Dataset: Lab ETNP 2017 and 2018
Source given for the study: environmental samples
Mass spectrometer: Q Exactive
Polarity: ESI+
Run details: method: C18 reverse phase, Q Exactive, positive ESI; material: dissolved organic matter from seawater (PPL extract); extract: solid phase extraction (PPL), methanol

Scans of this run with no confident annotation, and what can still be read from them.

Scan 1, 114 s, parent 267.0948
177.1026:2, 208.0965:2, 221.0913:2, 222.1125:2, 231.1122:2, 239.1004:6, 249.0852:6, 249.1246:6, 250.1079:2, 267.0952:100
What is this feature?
C10H16N2NaO5+; most likely C10H16N2O5 as [M+Na]+. No structure assigned. Likely class: Carboxylic acids and derivatives. This ion alone may not settle the call.
Peak formulas, by exact mass: 239.1004: C9H16N2NaO4+ (CO lost); 249.0852: C10H14N2NaO4+ (H2O lost); 267.0952: C10H16N2NaO5+ precursor

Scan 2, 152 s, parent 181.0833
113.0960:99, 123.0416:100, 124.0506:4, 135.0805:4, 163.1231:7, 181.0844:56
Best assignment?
Ion formula probably C8H14NaO3+. A better scan would help confirm this.
Peak formulas, by exact mass: 113.0960: C7H13O+ (CHNaO2 lost); 123.0416: C5H8NaO2+ (C3H6O lost); 181.0844: C8H14NaO3+ precursor
Structure candidates for C8H14O3 [M+Na]+, most likely first: 1-hydroxypropyl 2-methylbut-2-enoate, CC=C(C)C(=O)OC(O)CC 14%; 1-hydroxypropyl 3-methylbut-2-enoate, CCC(O)OC(=O)C=C(C)C 4%; not listed 82%

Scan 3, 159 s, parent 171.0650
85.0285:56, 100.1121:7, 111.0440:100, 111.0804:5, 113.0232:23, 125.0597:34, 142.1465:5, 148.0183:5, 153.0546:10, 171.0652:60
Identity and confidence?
C8H11O4+; most likely C8H10O4 as [M+H]+. No structure assigned. A better scan would help confirm this.
Peak formulas, by exact mass: 85.0285: C4H5O2+ (C4H6O2 lost); 111.0440: C6H7O2+ (C2H4O2 lost); 113.0232: C5H5O3+ (C3H6O lost); 125.0597: C7H9O2+ (CH2O2 lost); 153.0546: C8H9O3+ (H2O lost); 171.0652: C8H11O4+ precursor

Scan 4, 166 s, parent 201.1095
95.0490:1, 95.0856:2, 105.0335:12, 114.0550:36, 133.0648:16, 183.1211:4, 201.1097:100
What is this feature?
No formula scored well. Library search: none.

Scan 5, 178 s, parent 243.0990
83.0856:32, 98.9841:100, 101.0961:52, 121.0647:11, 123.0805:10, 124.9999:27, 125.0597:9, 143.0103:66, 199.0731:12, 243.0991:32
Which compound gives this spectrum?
Tentatively 2-butoxyethyl 2-hydroxyethyl hydrogen phosphate, CCCCOCCOP(=O)(O)OCCO (C8H19O6P, [M+H]+). Likely class: Organic phosphoric acids and derivatives.
Peak formulas, by exact mass: 83.0856: C6H11+; 98.9841: H4O4P+; 101.0961: C6H13O+; 121.0647: C8H9O+; 123.0805: C8H11O+; 124.9999: C2H6O4P+; 125.0597: C7H9O2+; 143.0103: C2H8O5P+; 199.0731: C6H16O5P+ (C2H4O lost); 243.0991: C8H20O6P+ precursor
Structure candidates for C8H19O6P [M+H]+, most likely first: 2-butoxyethyl 2-hydroxyethyl hydrogen phosphate, CCCCOCCOP(=O)(O)OCCO 60%; not listed 40%

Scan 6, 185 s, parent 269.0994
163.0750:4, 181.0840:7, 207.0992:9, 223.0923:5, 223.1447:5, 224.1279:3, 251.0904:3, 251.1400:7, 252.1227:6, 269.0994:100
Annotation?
The ion is C11H18NaO6+. This ion alone may not settle the call.

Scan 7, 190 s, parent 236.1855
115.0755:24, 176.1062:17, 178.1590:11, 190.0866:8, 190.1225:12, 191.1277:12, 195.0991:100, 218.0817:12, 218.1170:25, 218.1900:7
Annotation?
Ion formula probably C11H26NO4+. The call may need more than this one scan.

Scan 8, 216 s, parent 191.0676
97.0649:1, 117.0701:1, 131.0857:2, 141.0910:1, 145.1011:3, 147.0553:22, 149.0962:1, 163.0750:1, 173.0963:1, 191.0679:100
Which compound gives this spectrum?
The ion is C9H12NaO3+. This ion alone may not settle the call.

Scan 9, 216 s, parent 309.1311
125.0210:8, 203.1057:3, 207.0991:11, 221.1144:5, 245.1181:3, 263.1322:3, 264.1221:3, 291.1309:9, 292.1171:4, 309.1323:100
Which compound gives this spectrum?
C14H22NaO6+; most likely C14H22O6 as [M+Na]+. No structure assigned. This ion alone may not settle the call.
Peak formulas, by exact mass: 125.0210: C4H6NaO3+; 203.1057: C13H15O2+; 207.0991: C10H16NaO3+; 221.1144: C11H18NaO3+ (C3H4O3 lost); 309.1323: C14H22NaO6+ precursor

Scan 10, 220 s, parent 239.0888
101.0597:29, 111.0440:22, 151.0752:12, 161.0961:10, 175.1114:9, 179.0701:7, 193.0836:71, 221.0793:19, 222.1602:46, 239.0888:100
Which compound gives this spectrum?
C10H16NaO5+; most likely C10H16O5 as [M+Na]+. No structure assigned.
Peak formulas, by exact mass: 101.0597: C5H9O2+; 111.0440: C6H7O2+; 151.0752: C9H11O2+ (CH5NaO3 lost); 179.0701: C10H11O3+ (H5NaO2 lost); 193.0836: C9H14NaO3+ (CH2O2 lost); 221.0793: C10H14NaO4+ (H2O lost); 239.0888: C10H16NaO5+ precursor

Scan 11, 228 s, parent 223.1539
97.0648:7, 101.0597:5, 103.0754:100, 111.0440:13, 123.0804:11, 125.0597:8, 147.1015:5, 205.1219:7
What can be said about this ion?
Tentatively Tetraglyme, COCCOCCOCCOCCOC or a related isomer (C10H22O5, [M+H]+).
Peak formulas, by exact mass: 97.0648: C6H9O+; 101.0597: C5H9O2+; 103.0754: C5H11O2+; 111.0440: C6H7O2+; 123.0804: C8H11O+; 125.0597: C7H9O2+ (C3H14O3 lost); 147.1015: C7H15O3+ (C3H8O2 lost)

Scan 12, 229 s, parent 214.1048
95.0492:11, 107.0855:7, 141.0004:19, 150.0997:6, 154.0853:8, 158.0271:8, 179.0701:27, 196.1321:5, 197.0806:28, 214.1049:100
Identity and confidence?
Ion formula probably C8H17NNaO4+. This ion alone may not settle the call.

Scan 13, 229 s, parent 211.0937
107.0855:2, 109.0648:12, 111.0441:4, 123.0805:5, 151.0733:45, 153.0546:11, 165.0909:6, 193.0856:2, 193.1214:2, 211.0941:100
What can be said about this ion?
C9H16NaO4+; most likely C9H16O4 as [M+Na]+. No structure assigned. This ion alone may not settle the call.
Peak formulas, by exact mass: 107.0855: C8H11+; 109.0648: C7H9O+; 111.0441: C6H7O2+; 123.0805: C8H11O+ (CH5NaO3 lost); 151.0733: C7H12NaO2+ (C2H4O2 lost); 211.0941: C9H16NaO4+ precursor

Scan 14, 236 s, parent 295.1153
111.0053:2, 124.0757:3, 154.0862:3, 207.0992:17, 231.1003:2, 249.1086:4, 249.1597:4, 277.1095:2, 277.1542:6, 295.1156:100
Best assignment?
C13H20NaO6+; most likely C13H20O6 as [M+Na]+. No structure assigned.

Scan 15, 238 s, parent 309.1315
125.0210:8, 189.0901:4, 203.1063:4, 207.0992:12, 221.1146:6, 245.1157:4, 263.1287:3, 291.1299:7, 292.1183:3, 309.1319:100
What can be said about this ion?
Ion formula probably C14H22NaO6+. This ion alone may not settle the call.
Peak formulas, by exact mass: 125.0210: C4H6NaO3+; 189.0901: C12H13O2+; 203.1063: C13H15O2+; 207.0992: C10H16NaO3+; 221.1146: C11H18NaO3+ (C3H4O3 lost); 245.1157: C13H18NaO3+ (CH2O2 + H2O lost); 309.1319: C14H22NaO6+ precursor

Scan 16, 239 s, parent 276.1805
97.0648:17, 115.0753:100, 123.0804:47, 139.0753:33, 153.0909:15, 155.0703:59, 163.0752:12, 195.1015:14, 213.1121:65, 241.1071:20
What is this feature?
C13H26NO5+; most likely C13H22O5 as [M+NH4]+. No structure assigned.
Peak formulas, by exact mass: 97.0648: C6H9O+; 115.0753: C6H11O2+; 123.0804: C8H11O+; 139.0753: C8H11O2+; 163.0752: C10H11O2+; 195.1015: C11H15O3+ (C2H11NO2 lost); 213.1121: C11H17O4+ (C2H9NO lost)

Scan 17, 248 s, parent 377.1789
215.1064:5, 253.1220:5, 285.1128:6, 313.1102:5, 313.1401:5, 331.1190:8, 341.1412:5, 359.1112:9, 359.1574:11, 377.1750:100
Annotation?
No formula scored well. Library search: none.

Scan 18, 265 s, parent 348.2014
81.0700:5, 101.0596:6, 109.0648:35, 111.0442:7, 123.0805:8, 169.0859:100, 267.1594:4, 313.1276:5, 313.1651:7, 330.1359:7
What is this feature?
C16H30NO7+; most likely C16H26O7 as [M+NH4]+. No structure assigned.
Peak formulas, by exact mass: 81.0700: C6H9+; 101.0596: C5H9O2+; 109.0648: C7H9O+; 111.0442: C6H7O2+; 123.0805: C8H11O+; 169.0859: C9H13O3+; 267.1594: C15H23O4+ (CH7NO3 lost); 313.1651: C16H25O6+ (H2O + NH3 lost)

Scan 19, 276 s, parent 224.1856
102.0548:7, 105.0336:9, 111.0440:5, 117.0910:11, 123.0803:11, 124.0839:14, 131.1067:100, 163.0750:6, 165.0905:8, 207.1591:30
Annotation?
Ion formula probably C10H26NO4+.
Peak formulas, by exact mass: 102.0548: C4H8NO2+; 117.0910: C6H13O2+; 123.0803: C8H11O+; 131.1067: C7H15O2+ (C3H11NO2 lost); 207.1591: C10H23O4+ (NH3 lost)

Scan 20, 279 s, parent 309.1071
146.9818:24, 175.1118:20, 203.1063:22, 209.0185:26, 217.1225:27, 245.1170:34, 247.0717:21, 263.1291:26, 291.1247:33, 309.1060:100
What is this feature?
The ion is C10H23NaO7P+. This ion alone may not settle the call.

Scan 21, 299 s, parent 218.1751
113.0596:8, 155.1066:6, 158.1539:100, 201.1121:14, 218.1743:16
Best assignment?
C11H24NO3+; most likely C11H23NO3 as [M+H]+. No structure assigned.
Peak formulas, by exact mass: 113.0596: C6H9O2+; 155.1066: C9H15O2+ (C2H9NO lost); 158.1539: C9H20NO+ (C2H4O2 lost); 218.1743: C11H24NO3+ precursor

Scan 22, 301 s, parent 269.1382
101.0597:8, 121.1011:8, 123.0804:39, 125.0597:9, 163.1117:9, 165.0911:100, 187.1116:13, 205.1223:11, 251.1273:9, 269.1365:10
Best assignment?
The ion is C14H21O5+. A better scan would help confirm this.
Peak formulas, by exact mass: 101.0597: C5H9O2+; 121.1011: C9H13+; 123.0804: C8H11O+; 125.0597: C7H9O2+; 163.1117: C11H15O+; 165.0911: C10H13O2+; 187.1116: C13H15O+ (CH6O4 lost); 205.1223: C13H17O2+ (CH2O2 + H2O lost); 251.1273: C14H19O4+ (H2O lost); 269.1365: C14H21O5+ precursor

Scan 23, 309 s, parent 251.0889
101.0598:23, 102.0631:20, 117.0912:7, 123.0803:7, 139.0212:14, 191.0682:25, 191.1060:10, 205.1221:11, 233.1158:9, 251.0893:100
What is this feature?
Ion formula probably C11H16NaO5+.
Peak formulas, by exact mass: 101.0598: C5H9O2+; 117.0912: C6H13O2+; 123.0803: C8H11O+; 191.0682: C9H12NaO3+ (C2H4O2 lost); 251.0893: C11H16NaO5+ precursor

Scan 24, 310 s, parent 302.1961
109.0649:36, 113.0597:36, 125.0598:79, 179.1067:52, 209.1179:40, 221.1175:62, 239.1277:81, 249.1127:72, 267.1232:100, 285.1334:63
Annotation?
C15H28NO5+; most likely C15H24O5 as [M+NH4]+. No structure assigned. A better scan would help confirm this.
Peak formulas, by exact mass: 109.0649: C7H9O+; 113.0597: C6H9O2+; 125.0598: C7H9O2+; 209.1179: C12H17O3+ (C3H11NO2 lost); 221.1175: C13H17O3+ (C2H11NO2 lost); 239.1277: C13H19O4+ (C2H9NO lost)

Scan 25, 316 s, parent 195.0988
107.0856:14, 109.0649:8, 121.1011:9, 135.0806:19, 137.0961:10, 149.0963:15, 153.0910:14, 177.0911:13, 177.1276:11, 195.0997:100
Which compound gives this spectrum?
Ion formula probably C9H16NaO3+.
Peak formulas, by exact mass: 107.0856: C8H11+ (CH5NaO3 lost); 109.0649: C7H9O+ (C2H7NaO2 lost); 121.1011: C9H13+ (H3NaO3 lost); 135.0806: C9H11O+ (H5NaO2 lost); 137.0961: C9H13O+ (H3NaO2 lost); 153.0910: C9H13O2+ (H3NaO lost); 195.0997: C9H16NaO3+ precursor

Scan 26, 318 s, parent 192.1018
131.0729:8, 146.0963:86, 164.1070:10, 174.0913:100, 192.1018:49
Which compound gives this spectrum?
The ion is C11H14NO2+. A better scan would help confirm this.
Peak formulas, by exact mass: 146.0963: C10H12N+ (CH2O2 lost); 164.1070: C10H14NO+ (CO lost); 174.0913: C11H12NO+ (H2O lost); 192.1018: C11H14NO2+ precursor

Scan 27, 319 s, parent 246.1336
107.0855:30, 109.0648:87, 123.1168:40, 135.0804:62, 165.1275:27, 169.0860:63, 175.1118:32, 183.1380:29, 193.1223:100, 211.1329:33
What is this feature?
C11H20NO5+; most likely C11H16O5 as [M+NH4]+. No structure assigned.
Peak formulas, by exact mass: 107.0855: C8H11+; 109.0648: C7H9O+; 123.1168: C9H15+; 135.0804: C9H11O+; 169.0860: C9H13O3+ (C2H7NO2 lost)

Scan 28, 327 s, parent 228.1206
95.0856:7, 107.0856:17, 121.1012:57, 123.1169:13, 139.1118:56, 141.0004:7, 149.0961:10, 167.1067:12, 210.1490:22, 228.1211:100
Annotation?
No formula scored well. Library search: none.

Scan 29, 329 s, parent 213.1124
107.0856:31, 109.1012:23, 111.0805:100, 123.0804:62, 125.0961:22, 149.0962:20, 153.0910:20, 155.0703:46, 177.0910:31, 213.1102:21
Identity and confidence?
C11H17O4+; most likely C11H16O4 as [M+H]+. No structure assigned.
Peak formulas, by exact mass: 107.0856: C8H11+; 109.1012: C8H13+; 111.0805: C7H11O+; 123.0804: C8H11O+ (C3H6O3 lost); 125.0961: C8H13O+ (C3H4O3 lost); 149.0962: C10H13O+ (CH2O2 + H2O lost); 153.0910: C9H13O2+ (C2H4O2 lost); 155.0703: C8H11O3+ (C3H6O lost); 177.0910: C11H13O2+ (2 H2O lost); 213.1102: C11H17O4+ precursor

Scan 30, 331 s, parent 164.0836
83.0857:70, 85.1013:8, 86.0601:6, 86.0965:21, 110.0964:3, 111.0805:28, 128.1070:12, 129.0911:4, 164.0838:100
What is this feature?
Ion formula probably C7H15ClNO+.
Peak formulas, by exact mass: 83.0857: C6H11+ (CH4ClNO lost); 85.1013: C6H13+ (CH2ClNO lost); 86.0601: C4H8NO+ (C3H7Cl lost); 86.0965: C5H12N+ (C2H3ClO lost); 110.0964: C7H12N+ (H3ClO lost); 128.1070: C7H14NO+ (HCl lost); 164.0838: C7H15ClNO+ precursor
Structure candidates for C7H14ClNO [M+H]+, most likely first: 7-chloroheptanamide, NC(=O)CCCCCCCl 15%; not listed 85%
